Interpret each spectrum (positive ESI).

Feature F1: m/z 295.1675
86.0991/65  135.0368/55  136.0767/999(C8H10NO+)  137.0795/226  149.0954/52(C10H13O+)  167.0564/64  200.9874/57  235.8981/55  250.9607/53  295.1669/238(C15H23N2O4+ (precursor))
Result: Tentatively H-Tyr-Leu-OH, CC(C)CC(NC(=O)C(N)Cc1ccc(O)cc1)C(=O)O or a related isomer (C15H22N2O4, [M+H]+). Class: Carboxylic acids and derivatives. tR 1.8 min.

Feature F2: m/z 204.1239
86.0954/360(C5H12N+)  132.1016/252(C6H14NO2+)  158.0892/78  158.1187/999(C8H16NO2+)  159.1234/129  162.0397/56  186.1157/182  193.0264/55  195.0307/106  204.1244/381(C9H18NO4+ (precursor))
Result: Composition C9H18NO4+; not identified further. Class: Carboxylic acids and derivatives. This scan alone may not settle the call. tR 2.4 min.

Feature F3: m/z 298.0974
113.1060/70(C6H13N2+)  116.0744/48  130.0871/50(C6H12NO2+)  136.0606/999(C5H6N5+)  137.0635/144  145.0295/100  161.1189/58  195.0007/52  213.0293/63  298.1002/307(C11H16N5O3S+ (precursor))
Result: [M+H]+ of C11H15N5O3S; best candidate, uncertain: 5'-methylthioadenosine, CSCC1OC(n2cnc3c(N)ncnc32)C(O)C1O. Class: 5'-deoxyribonucleosides. tR 1.0 min.
Structure candidates for C11H15N5O3S [M+H]+, most likely first: 5'-methylthioadenosine, CSCC1OC(n2cnc3c(N)ncnc32)C(O)C1O (0.56); CSC1C(O)C(CO)OC1n1cnc2c(N)ncnc21 (0.11); CC1(n2cnc3c(N)ncnc32)OC(CO)C(O)C1S (0.04); not listed (0.29)

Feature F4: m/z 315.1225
105.0337/112(C7H5O+)  107.0839/32  149.0600/999(C9H9O2+)  150.0641/111  151.0653/47  191.1142/30  204.9608/31  259.9352/29  263.0840/36  295.0597/33
Result: Likely formula C18H18O5 ([M+H]+, ion C18H19O5+). This scan alone may not settle the call. tR 0.8 min.
Structure candidates for C18H18O5 [M+H]+, most likely first: Diethylene glycol dibenzoate, O=C(OCCOCCOC(=O)c1ccccc1)c1ccccc1 (0.34); not listed (0.66)

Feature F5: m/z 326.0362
97.0279/83(C5H5O2+)  163.0402/999  164.0461/155  181.0517/101  242.0126/66  245.1547/54  267.0508/72  295.0201/64  308.0010/60  308.0833/87
Result: [M+H]+ of C11H11N5O3S2; best candidate, uncertain: Urothion, CSc1c(C(O)CO)sc2nc3nc(N)[nH]c(=O)c3nc12. This scan alone may not settle the call. tR 1.4 min.
Structure candidates for C11H11N5O3S2 [M+H]+, most likely first: Urothion, CSc1c(C(O)CO)sc2nc3nc(N)[nH]c(=O)c3nc12 (0.63); not listed (0.37)

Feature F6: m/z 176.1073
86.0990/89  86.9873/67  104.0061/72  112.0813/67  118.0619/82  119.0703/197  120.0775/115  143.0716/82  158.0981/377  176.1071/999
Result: Ion formula probably C11H14NO+. tR 0.7 min.

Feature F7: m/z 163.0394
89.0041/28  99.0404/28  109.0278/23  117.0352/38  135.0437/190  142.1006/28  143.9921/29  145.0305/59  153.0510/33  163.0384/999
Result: Likely formula C9H6O3 ([M+H]+, ion C9H7O3+). tR 1.3 min.

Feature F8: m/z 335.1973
84.0563/176  142.1224/999(C8H16NO+)  149.0557/243(C4H9N2O4+)  150.0635/725  200.0464/264  200.9374/150  216.0308/264  246.1122/181(C14H16NO3+)  251.9482/176  335.1958/554(C18H27N2O4+ (precursor))
Result: Likely formula C18H26N2O4 ([M+H]+, ion C18H27N2O4+). This scan alone may not settle the call. tR 2.5 min.

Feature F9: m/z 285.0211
92.0488/74(C6H6N+)  108.0451/204(C6H6NO+)  109.0473/27  120.0565/36  155.9810/45  156.0120/999(C6H6NO2S+)  157.0159/123  162.0436/23  246.0723/31  285.0216/475(C10H10ClN4O2S+ (precursor))
Result: Likely Sulfachloropyridazine, Nc1ccc(S(=O)(=O)Nc2ccc(Cl)nn2)cc1 (C10H9ClN4O2S, [M+H]+). Class: Benzene and substituted derivatives. tR 2.5 min.
Structure candidates for C10H9ClN4O2S [M+H]+, most likely first: Sulfachloropyridazine, Nc1ccc(S(=O)(=O)Nc2ccc(Cl)nn2)cc1 (0.88); Sulfaclozine, Nc1ccc(S(=O)(=O)Nc2cncc(Cl)n2)cc1 (0.04); not listed (0.08)

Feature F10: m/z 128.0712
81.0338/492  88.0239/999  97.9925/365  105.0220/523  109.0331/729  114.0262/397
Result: Ion formula probably C6H10NO2+. tR 0.7 min.

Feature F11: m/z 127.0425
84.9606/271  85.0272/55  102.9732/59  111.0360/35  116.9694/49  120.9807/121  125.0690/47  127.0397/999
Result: Reads as inorganic or metal-containing ion. This scan alone may not settle the call. tR 1.6 min.

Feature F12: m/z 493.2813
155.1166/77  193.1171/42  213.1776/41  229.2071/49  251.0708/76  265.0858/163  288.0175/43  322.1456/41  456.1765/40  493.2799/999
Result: Composition C28H37N4O4+; not identified further. This scan alone may not settle the call. tR 2.5 min.

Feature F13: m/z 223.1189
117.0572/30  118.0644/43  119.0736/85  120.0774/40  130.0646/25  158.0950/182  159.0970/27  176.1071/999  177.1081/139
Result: Tentative formulas, best first: C10H15N4O2+ (61% of fragment height). tR 0.7 min.

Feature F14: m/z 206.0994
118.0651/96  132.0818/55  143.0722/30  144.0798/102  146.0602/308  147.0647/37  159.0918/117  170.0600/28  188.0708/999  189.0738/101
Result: By mass alone: 132.0818 C9H10N+, 118.0651 C8H8N+. tR 0.9 min.

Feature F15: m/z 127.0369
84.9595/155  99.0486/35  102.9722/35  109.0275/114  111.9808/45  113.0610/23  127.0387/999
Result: Ion formula probably C6H7O3+. tR 0.8 min.

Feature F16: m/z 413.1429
123.0438/72(C7H7O2+)  126.0580/83  136.0630/639  137.0611/74(C8H9O2+)  162.0419/397(C6H4N5O+)  209.0138/76  214.1168/97  270.9957/81  281.0976/999  282.1032/74
Result: Likely N6-Threonylcarbamoyladenosine, CC(O)C(NC(=O)Nc1ncnc2c1ncn2C1OC(CO)C(O)C1O)C(=O)O (C15H20N6O8, [M+H]+). Class: Purine nucleosides. tR 1.9 min.
Structure candidates for C15H20N6O8 [M+H]+, most likely first: N6-Threonylcarbamoyladenosine, CC(O)C(NC(=O)Nc1ncnc2c1ncn2C1OC(CO)C(O)C1O)C(=O)O (0.79); not listed (0.21)

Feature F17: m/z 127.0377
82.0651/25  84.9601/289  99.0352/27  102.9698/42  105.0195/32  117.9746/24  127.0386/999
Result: Reads as inorganic or metal-containing ion. tR 1.2 min.

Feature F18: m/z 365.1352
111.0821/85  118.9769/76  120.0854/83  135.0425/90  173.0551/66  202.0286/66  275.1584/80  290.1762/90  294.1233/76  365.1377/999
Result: Ion formula probably C20H22NaO5+. This ion alone may not settle the call. tR 0.7 min.

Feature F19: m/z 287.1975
111.1138/70  142.1227/999(C8H16NO+)  142.9421/67  143.1250/118  147.0649/72(C6H11O4+)  191.0467/74  213.0902/88  235.0049/70  285.1844/197  287.2001/262(C14H27N2O4+ (precursor))
Result: Likely formula C14H26N2O4 ([M+H]+, ion C14H27N2O4+). Class: Carboxylic acids and derivatives. This scan alone may not settle the call. tR 1.5 min.

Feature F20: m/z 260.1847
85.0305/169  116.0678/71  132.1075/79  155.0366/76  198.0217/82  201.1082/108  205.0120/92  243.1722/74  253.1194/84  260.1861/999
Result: Composition C13H26NO4+; not identified further. This scan alone may not settle the call. tR 2.6 min.

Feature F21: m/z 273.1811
110.0980/102  116.0747/74  128.1060/999(C7H14NO+)  129.1097/116  159.0317/57  180.0166/63  191.0275/63  195.9873/66  246.0375/64  273.1839/368(C13H25N2O4+ (precursor))
Result: Likely formula C13H24N2O4 ([M+H]+, ion C13H25N2O4+). Class: Carboxylic acids and derivatives. tR 0.8 min.

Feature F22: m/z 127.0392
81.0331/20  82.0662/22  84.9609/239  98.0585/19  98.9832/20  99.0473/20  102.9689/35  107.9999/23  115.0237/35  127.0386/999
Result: Composition C6H7O3+; not identified further. This scan alone may not settle the call. tR 0.6 min.

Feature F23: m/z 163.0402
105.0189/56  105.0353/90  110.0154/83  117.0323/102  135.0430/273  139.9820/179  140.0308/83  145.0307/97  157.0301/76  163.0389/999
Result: Likely formula C9H6O3 ([M+H]+, ion C9H7O3+). tR 1.9 min.

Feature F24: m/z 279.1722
86.0967/388(C5H12N+)  112.9934/44  120.0802/999(C8H10N+)  121.0836/138  166.0919/55  175.1152/47  183.9000/60  216.0998/71  233.1596/87  279.1701/321(C15H23N2O3+ (precursor))
Result: Likely formula C15H22N2O3 ([M+H]+, ion C15H23N2O3+). Class: Carboxylic acids and derivatives. This scan alone may not settle the call. tR 2.5 min.
Structure candidates for C15H22N2O3 [M+H]+, most likely first: H-Leu-Phe-OH, CC(C)CC(N)C(=O)NC(Cc1ccccc1)C(=O)O (0.13); not listed (0.87)

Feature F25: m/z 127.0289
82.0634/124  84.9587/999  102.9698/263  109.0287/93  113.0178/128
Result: Reads as inorganic or metal-containing ion. tR 1.0 min.

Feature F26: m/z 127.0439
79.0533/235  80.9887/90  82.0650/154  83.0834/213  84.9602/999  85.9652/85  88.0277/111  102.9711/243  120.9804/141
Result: Reads as inorganic or metal-containing ion. tR 0.8 min.

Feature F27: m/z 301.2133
86.1000/40  138.0551/43(C7H8NO2+)  142.1227/999(C8H16NO+)  143.1276/59  148.0498/60  216.1355/41  228.0559/43  261.1220/46  286.1396/40  301.2104/648(C15H29N2O4+ (precursor))
Result: Likely formula C15H28N2O4 ([M+H]+, ion C15H29N2O4+). This scan alone may not settle the call. tR 2.4 min.

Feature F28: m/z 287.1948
110.0969/71(C7H12N+)  128.0317/66  128.1069/999(C7H14NO+)  143.1220/110  154.9404/82  191.0206/76  220.0252/110  258.9898/92  273.0572/71  287.1948/187(C14H27N2O4+ (precursor))
Result: Likely formula C14H26N2O4 ([M+H]+, ion C14H27N2O4+). Class: Carboxylic acids and derivatives. This scan alone may not settle the call. tR 1.8 min.

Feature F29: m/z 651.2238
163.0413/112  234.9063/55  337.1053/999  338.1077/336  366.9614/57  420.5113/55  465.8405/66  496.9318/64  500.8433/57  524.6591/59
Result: Ion formula probably C36H36NaO10+. This ion alone may not settle the call. tR 0.6 min.

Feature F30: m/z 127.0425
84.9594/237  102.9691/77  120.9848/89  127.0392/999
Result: Reads as inorganic or metal-containing ion. tR 1.0 min.

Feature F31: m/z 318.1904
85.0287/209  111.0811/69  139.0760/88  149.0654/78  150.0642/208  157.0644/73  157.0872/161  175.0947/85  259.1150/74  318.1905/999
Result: Ion formula probably C15H28NO6+. tR 2.1 min.

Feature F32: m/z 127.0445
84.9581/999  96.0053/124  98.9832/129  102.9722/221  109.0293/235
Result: Reads as inorganic or metal-containing ion. This scan alone may not settle the call. tR 1.2 min.

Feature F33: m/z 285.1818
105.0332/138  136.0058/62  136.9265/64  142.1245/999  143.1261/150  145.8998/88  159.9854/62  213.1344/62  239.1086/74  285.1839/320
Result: Ion formula probably C14H25N2O4+. This scan alone may not settle the call. Much of the strong signal is not assigned to this ion. tR 1.5 min.

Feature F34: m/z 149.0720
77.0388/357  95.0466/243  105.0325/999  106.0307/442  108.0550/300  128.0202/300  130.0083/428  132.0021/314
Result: Ion formula probably C8H9N2O+. This scan alone may not settle the call. tR 2.3 min.

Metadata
Sample origin: Homo sapiens
Instrument: impact
Study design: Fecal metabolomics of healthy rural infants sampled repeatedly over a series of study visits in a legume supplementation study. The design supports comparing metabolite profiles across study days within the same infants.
Extract: ethanol-water (9:1)
Method: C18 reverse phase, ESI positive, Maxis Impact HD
Clinical group: healthy
Time: day 6
Material: feces
Dataset: Malawi Legume Study
